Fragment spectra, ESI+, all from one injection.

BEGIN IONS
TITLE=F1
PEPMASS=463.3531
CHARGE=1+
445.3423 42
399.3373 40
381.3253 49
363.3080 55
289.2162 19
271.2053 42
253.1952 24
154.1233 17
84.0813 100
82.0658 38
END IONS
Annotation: Best ion formula, uncertain: C27H47N2O4+. Estimated probability 0.77. Retention time: 4.8 min.
Fragment ions: m/z 445.3423 C27H45N2O3+ | m/z 399.3373 C26H43N2O+ | m/z 289.2162 C19H29O2+ | m/z 271.2053 C19H27O+ | m/z 253.1952 C19H25+ | m/z 154.1233 C9H16NO+ | m/z 84.0813 C5H10N+ | m/z 82.0658 C5H8N+

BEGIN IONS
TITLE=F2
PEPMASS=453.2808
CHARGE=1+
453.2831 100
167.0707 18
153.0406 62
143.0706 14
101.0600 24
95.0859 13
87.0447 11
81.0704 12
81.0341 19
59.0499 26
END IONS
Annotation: Fragments with one fitting formula: 167.0707 C9H11O3+, 143.0706 C7H11O3+, 101.0600 C5H9O2+, 95.0859 C7H11+, 87.0447 C4H7O2+, 81.0704 C6H9+, 81.0341 C5H5O+. Retention time: 4.8 min.

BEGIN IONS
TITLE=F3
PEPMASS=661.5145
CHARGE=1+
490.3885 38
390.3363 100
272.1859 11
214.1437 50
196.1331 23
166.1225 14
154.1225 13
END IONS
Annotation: Best ion formula, uncertain: C39H69N2O6+. Estimated probability 0.53. Retention time: 4.9 min.
Fragment ions: m/z 490.3885 C30H52NO4+ | m/z 390.3363 C25H44NO2+ | m/z 272.1859 C14H26NO4+ | m/z 214.1437 C11H20NO3+ | m/z 196.1331 C11H18NO2+ | m/z 166.1225 C10H16NO+ | m/z 154.1225 C9H16NO+

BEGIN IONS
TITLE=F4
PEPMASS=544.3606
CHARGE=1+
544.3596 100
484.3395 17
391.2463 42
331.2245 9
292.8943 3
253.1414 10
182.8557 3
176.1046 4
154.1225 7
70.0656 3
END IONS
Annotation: Best ion formula, uncertain: C30H51NNaO6+. This ion alone may not settle the call. Estimated probability 0.88. Retention time: 5.0 min.
Fragment ions: m/z 544.3596 C30H51NNaO6+ (precursor) | m/z 484.3395 C28H47NNaO4+ | m/z 391.2463 C21H36NaO5+ | m/z 331.2245 C19H32NaO3+ | m/z 253.1414 C12H22NaO4+ | m/z 176.1046 C9H15NNaO+ | m/z 154.1225 C9H16NO+ | m/z 70.0656 C4H8N+

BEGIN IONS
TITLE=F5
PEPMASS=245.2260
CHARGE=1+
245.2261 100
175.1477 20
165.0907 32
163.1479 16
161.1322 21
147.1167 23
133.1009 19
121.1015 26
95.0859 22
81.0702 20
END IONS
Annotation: Composition C18H29+; not identified further. Estimated probability 1.00. Retention time: 5.0 min.
Fragment ions: m/z 245.2261 C18H29+ (precursor) | m/z 175.1477 C13H19+ | m/z 163.1479 C12H19+ | m/z 161.1322 C12H17+ | m/z 147.1167 C11H15+ | m/z 133.1009 C10H13+ | m/z 121.1015 C9H13+ | m/z 95.0859 C7H11+ | m/z 81.0702 C6H9+

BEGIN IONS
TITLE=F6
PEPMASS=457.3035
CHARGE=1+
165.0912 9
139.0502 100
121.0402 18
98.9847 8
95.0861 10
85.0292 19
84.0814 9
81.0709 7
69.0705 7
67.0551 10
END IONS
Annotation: Candidate ion formulas, none certain: C20H46N2O7P+ (score 0.44, explains 65%). Fragments with one fitting formula: 139.0502 C6H7N2O2+, 95.0861 C7H11+, 84.0814 C5H10N+, 69.0705 C5H9+. Retention time: 5.0 min.

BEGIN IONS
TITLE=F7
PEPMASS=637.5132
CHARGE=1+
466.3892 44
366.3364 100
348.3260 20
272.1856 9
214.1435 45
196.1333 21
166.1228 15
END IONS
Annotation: Candidate ion formulas, none certain: C37H69N2O6+ (score 0.23, explains 94%). Fragments with one fitting formula: 166.1228 C10H16NO+. Retention time: 5.0 min.

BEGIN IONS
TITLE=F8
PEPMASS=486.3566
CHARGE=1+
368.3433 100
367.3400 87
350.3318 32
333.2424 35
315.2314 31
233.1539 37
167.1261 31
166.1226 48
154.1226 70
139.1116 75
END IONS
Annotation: Fragments with one fitting formula: 166.1226 C10H16NO+, 154.1226 C9H16NO+, 139.1116 C9H15O+. Retention time: 5.0 min.

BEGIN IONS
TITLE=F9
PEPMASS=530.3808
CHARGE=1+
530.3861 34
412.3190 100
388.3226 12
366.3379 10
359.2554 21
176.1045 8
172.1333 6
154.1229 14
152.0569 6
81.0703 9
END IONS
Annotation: Best ion formula, uncertain: C30H53NNaO5+. This ion alone may not settle the call. Estimated probability 0.86. Retention time: 5.1 min.
Fragment ions: m/z 530.3861 C30H53NNaO5+ (precursor) | m/z 412.3190 C25H43NNaO2+ | m/z 388.3226 C25H42NO2+ | m/z 366.3379 C23H44NO2+ | m/z 359.2554 C21H36NaO3+ | m/z 176.1045 C9H15NNaO+ | m/z 172.1333 C9H18NO2+ | m/z 154.1229 C9H16NO+ | m/z 81.0703 C6H9+

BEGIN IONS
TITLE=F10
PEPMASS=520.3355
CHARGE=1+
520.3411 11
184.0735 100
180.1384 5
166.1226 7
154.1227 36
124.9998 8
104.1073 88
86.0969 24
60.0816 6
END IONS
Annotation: Fragments with one fitting formula: 166.1226 C10H16NO+, 154.1227 C9H16NO+, 104.1073 C5H14NO+, 86.0969 C5H12N+. Often a marker: 104.1073 (choline); isomers are possible. Retention time: 5.1 min.

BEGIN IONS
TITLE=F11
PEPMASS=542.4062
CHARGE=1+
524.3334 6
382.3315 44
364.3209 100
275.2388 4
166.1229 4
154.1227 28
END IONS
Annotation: Candidate ion formulas, none certain: C30H56NO7+ (score 0.40, explains 76%). Fragments with one fitting formula: 154.1227 C9H16NO+. Retention time: 5.1 min.

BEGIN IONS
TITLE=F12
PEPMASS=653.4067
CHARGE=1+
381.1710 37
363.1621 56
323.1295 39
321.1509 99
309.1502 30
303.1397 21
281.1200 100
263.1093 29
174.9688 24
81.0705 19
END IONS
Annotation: Fragments with one fitting formula: 81.0705 C6H9+. Retention time: 5.2 min.

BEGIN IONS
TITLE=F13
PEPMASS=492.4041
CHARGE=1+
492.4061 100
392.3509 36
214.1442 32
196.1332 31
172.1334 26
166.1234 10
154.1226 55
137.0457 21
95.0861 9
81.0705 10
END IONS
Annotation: Best ion formula, uncertain: C30H54NO4+. Estimated probability 0.65. Retention time: 5.3 min.
Fragment ions: m/z 492.4061 C30H54NO4+ (precursor) | m/z 214.1442 C11H20NO3+ | m/z 196.1332 C11H18NO2+ | m/z 172.1334 C9H18NO2+ | m/z 166.1234 C10H16NO+ | m/z 154.1226 C9H16NO+ | m/z 95.0861 C7H11+ | m/z 81.0705 C6H9+

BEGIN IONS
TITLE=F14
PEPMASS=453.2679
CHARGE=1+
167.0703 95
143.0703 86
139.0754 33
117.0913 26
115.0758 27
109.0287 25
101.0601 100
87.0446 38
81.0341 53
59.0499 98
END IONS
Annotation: Ion C21H41O10+, likely [M+H]+ of C21H40O10; structure open. Estimated probability 0.77. Retention time: 5.3 min.
Fragment ions: m/z 167.0703 C9H11O3+ | m/z 143.0703 C7H11O3+ | m/z 139.0754 C8H11O2+ | m/z 117.0913 C6H13O2+ | m/z 115.0758 C6H11O2+ | m/z 109.0287 C6H5O2+ | m/z 101.0601 C5H9O2+ | m/z 87.0446 C4H7O2+ | m/z 81.0341 C5H5O+ | m/z 59.0499 C3H7O+

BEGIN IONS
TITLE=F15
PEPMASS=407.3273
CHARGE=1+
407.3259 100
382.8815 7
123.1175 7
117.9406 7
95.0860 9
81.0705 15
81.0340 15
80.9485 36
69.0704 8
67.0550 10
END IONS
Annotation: Fragments with one fitting formula: 123.1175 C9H15+, 95.0860 C7H11+, 81.0705 C6H9+, 81.0340 C5H5O+, 69.0704 C5H9+. Retention time: 5.3 min.

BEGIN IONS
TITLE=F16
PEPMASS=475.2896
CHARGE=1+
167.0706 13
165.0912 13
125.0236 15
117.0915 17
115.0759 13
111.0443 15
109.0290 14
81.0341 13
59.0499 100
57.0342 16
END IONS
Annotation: Fragments with one fitting formula: 167.0706 C9H11O3+, 125.0236 C6H5O3+, 117.0915 C6H13O2+, 115.0759 C6H11O2+, 111.0443 C6H7O2+, 109.0290 C6H5O2+, 81.0341 C5H5O+. Retention time: 5.3 min.

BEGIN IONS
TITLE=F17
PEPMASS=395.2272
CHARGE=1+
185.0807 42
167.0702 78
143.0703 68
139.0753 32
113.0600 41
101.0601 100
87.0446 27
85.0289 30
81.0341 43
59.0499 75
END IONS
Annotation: Best ion formula, uncertain: C18H35O9+. Estimated probability 0.59. Retention time: 5.3 min.
Fragment ions: m/z 185.0807 C9H13O4+ | m/z 167.0702 C9H11O3+ | m/z 143.0703 C7H11O3+ | m/z 139.0753 C8H11O2+ | m/z 113.0600 C6H9O2+ | m/z 101.0601 C5H9O2+ | m/z 87.0446 C4H7O2+ | m/z 85.0289 C4H5O2+ | m/z 81.0341 C5H5O+ | m/z 59.0499 C3H7O+

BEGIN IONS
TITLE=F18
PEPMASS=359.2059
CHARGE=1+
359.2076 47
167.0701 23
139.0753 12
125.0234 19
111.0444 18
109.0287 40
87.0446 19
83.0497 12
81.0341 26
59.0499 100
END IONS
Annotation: Ion C18H31O7+, likely [M+H]+ of C18H30O7; structure open. Estimated probability 0.80. Retention time: 5.4 min.
Fragment ions: m/z 359.2076 C18H31O7+ (precursor) | m/z 167.0701 C9H11O3+ | m/z 139.0753 C8H11O2+ | m/z 125.0234 C6H5O3+ | m/z 111.0444 C6H7O2+ | m/z 109.0287 C6H5O2+ | m/z 87.0446 C4H7O2+ | m/z 83.0497 C5H7O+ | m/z 81.0341 C5H5O+ | m/z 59.0499 C3H7O+

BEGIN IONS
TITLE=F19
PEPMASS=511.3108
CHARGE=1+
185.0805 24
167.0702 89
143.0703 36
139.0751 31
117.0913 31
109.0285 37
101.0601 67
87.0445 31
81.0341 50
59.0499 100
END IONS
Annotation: Best ion formula, uncertain: C24H47O11+. Estimated probability 0.58. Retention time: 5.4 min.
Fragment ions: m/z 185.0805 C9H13O4+ | m/z 167.0702 C9H11O3+ | m/z 143.0703 C7H11O3+ | m/z 139.0751 C8H11O2+ | m/z 117.0913 C6H13O2+ | m/z 109.0285 C6H5O2+ | m/z 101.0601 C5H9O2+ | m/z 87.0445 C4H7O2+ | m/z 81.0341 C5H5O+ | m/z 59.0499 C3H7O+

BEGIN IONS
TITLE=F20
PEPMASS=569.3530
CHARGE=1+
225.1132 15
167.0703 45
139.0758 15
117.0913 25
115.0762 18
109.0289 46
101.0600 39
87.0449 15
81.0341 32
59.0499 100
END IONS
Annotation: Ion C27H53O12+, likely [M+H]+ of C27H52O12; structure open. Estimated probability 0.71. Retention time: 5.4 min.
Fragment ions: m/z 225.1132 C12H17O4+ | m/z 167.0703 C9H11O3+ | m/z 139.0758 C8H11O2+ | m/z 117.0913 C6H13O2+ | m/z 115.0762 C6H11O2+ | m/z 109.0289 C6H5O2+ | m/z 101.0600 C5H9O2+ | m/z 87.0449 C4H7O2+ | m/z 81.0341 C5H5O+ | m/z 59.0499 C3H7O+

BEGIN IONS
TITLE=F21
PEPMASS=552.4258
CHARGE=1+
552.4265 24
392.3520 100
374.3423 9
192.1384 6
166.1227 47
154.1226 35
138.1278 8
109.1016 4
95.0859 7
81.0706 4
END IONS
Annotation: Best ion formula, uncertain: C32H58NO6+. Estimated probability 0.76. Retention time: 5.4 min.
Fragment ions: m/z 552.4265 C32H58NO6+ (precursor) | m/z 392.3520 C25H46NO2+ | m/z 374.3423 C25H44NO+ | m/z 192.1384 C12H18NO+ | m/z 166.1227 C10H16NO+ | m/z 154.1226 C9H16NO+ | m/z 138.1278 C9H16N+ | m/z 109.1016 C8H13+ | m/z 95.0859 C7H11+ | m/z 81.0706 C6H9+

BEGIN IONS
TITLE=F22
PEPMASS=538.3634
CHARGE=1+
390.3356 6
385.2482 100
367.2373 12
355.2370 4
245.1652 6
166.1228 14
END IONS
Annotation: Candidate ion formulas, none certain: C32H48N3O4+ (score 0.28, explains 79%). Fragments with one fitting formula: 166.1228 C10H16NO+. Retention time: 5.4 min.

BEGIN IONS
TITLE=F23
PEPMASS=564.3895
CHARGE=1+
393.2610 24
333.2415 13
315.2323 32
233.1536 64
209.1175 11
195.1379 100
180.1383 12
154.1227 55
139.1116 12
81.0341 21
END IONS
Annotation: Best ion formula, uncertain: C32H54NO7+. Estimated probability 0.53. Retention time: 5.4 min.
Fragment ions: m/z 315.2323 C21H31O2+ | m/z 233.1536 C15H21O2+ | m/z 209.1175 C12H17O3+ | m/z 195.1379 C12H19O2+ | m/z 180.1383 C11H18NO+ | m/z 154.1227 C9H16NO+ | m/z 139.1116 C9H15O+ | m/z 81.0341 C5H5O+

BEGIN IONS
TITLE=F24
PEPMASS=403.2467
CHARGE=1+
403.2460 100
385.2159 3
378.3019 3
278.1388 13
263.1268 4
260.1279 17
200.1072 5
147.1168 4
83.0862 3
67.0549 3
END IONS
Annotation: Best ion formula, uncertain: C22H36NaO5+. This scan alone may not settle the call. Retention time: 5.5 min.

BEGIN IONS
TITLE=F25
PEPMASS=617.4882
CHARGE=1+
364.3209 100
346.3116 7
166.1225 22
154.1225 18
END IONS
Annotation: Candidate ion formulas, none certain: C37H65N2O5+ (score 0.70, explains 87%). Assuming C37H65N2O5+: assigned ions: 364.3209 C23H42NO2+, 346.3116 C23H40NO+, 166.1225 C10H16NO+, 154.1225 C9H16NO+. Retention time: 5.5 min.

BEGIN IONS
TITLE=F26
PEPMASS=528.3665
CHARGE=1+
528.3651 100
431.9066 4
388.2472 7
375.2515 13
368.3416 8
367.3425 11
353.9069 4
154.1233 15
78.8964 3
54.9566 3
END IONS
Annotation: Best ion formula, uncertain: C30H51NNaO5+. This ion alone may not settle the call. Estimated probability 0.84. Retention time: 5.5 min.
Fragment ions: m/z 528.3651 C30H51NNaO5+ (precursor) | m/z 388.2472 C21H35NNaO4+ | m/z 375.2515 C21H36NaO4+ | m/z 154.1233 C9H16NO+

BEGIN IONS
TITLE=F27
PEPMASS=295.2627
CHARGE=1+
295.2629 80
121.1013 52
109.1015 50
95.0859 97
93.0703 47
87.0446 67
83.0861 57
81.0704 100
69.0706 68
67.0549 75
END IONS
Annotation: A weak lead: FA 18:1;O methyl ester, C19H36O3, [M+H-H2O]+. Estimated probability 0.63. Retention time: 5.5 min.
Fragment ions: m/z 295.2629 C19H35O2+ (precursor) | m/z 121.1013 C9H13+ | m/z 109.1015 C8H13+ | m/z 95.0859 C7H11+ | m/z 93.0703 C7H9+ | m/z 87.0446 C4H7O2+ | m/z 83.0861 C6H11+ | m/z 81.0704 C6H9+ | m/z 69.0706 C5H9+ | m/z 67.0549 C5H7+

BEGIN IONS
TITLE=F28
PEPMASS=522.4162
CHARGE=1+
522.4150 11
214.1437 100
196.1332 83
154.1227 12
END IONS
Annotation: Candidate ion formulas, none certain: C31H56NO5+ (score 0.51, explains 76%). Assuming C31H56NO5+: assigned ions: 214.1437 C11H20NO3+, 196.1332 C11H18NO2+, 154.1227 C9H16NO+. Retention time: 5.5 min.

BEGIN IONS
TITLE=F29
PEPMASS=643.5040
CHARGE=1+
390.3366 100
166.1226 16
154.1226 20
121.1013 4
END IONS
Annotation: Best ion formula, uncertain: C39H67N2O5+. Estimated probability 0.53. Retention time: 5.6 min.
Fragment ions: m/z 390.3366 C25H44NO2+ | m/z 166.1226 C10H16NO+ | m/z 154.1226 C9H16NO+ | m/z 121.1013 C9H13+

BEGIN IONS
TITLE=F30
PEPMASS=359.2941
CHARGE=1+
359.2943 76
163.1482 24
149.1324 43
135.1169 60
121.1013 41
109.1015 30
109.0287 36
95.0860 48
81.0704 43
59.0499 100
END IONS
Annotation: Tentatively Lithocholic acid, CC(CCC(=O)O)C1CCC2C3CCC4CC(O)CCC4(C)C3CCC12C (C24H40O3, [M+H-H2O]+). Estimated probability 0.57. Retention time: 5.6 min.
Fragment ions: m/z 359.2943 C24H39O2+ (precursor) | m/z 163.1482 C12H19+ | m/z 149.1324 C11H17+ | m/z 135.1169 C10H15+ | m/z 121.1013 C9H13+ | m/z 109.1015 C8H13+ | m/z 109.0287 C6H5O2+ | m/z 95.0860 C7H11+ | m/z 81.0704 C6H9+ | m/z 59.0499 C3H7O+
Structure candidates for C24H40O3 [M+H-H2O]+, most likely first: 57% Lithocholic acid, CC(CCC(=O)O)C1CCC2C3CCC4CC(O)CCC4(C)C3CCC12C | 4% CC(CCC(=O)O)C1CCC2C3CCC4CCCC(O)C4(C)C3CCC12C | 3% 7alpha-Hydroxy-5beta-cholan-24-oic Acid, CC(CCC(=O)O)C1CCC2C3C(O)CC4CCCCC4(C)C3CCC12C | 36% something else

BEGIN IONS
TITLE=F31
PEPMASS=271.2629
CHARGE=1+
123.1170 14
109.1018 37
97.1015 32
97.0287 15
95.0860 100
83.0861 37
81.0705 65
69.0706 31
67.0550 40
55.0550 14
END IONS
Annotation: Ion C17H35O2+, likely [M+H]+ of C17H34O2; structure open. Estimated probability 0.81. Retention time: 5.6 min.
Fragment ions: m/z 123.1170 C9H15+ | m/z 109.1018 C8H13+ | m/z 97.1015 C7H13+ | m/z 95.0860 C7H11+ | m/z 83.0861 C6H11+ | m/z 81.0705 C6H9+ | m/z 69.0706 C5H9+ | m/z 67.0550 C5H7+ | m/z 55.0550 C4H7+

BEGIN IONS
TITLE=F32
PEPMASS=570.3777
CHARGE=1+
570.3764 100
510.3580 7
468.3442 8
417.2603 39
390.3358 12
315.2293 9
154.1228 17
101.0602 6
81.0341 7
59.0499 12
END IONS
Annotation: Precursor loses C2H4O2 to 510.3580. Fragments with one fitting formula: 154.1228 C9H16NO+, 101.0602 C5H9O2+, 81.0341 C5H5O+. Retention time: 5.6 min.

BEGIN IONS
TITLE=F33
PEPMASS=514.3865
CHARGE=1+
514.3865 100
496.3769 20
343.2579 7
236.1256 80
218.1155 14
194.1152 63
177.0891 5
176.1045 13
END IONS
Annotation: Candidate ion formulas, none certain: C30H53NNaO4+ (score 0.17, explains 87%). Precursor loses H2O to 496.3769. Retention time: 5.6 min.

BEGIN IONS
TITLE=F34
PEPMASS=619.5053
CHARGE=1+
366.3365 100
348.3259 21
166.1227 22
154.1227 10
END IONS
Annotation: Candidate ion formulas, none certain: C37H67N2O5+ (score 0.36, explains 92%). Fragments with one fitting formula: 166.1227 C10H16NO+, 154.1227 C9H16NO+. Retention time: 5.7 min.

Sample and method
Species: Homo sapiens
Acquired on: Q Exactive
Run details: time: visit T3; clinical group: rheumatoid arthritis; method: C18 reverse phase, ESI positive, Q Exactive; material: feces; treatment: anti-inflammatory diet; extract: methanol-water (1:1)
Dataset: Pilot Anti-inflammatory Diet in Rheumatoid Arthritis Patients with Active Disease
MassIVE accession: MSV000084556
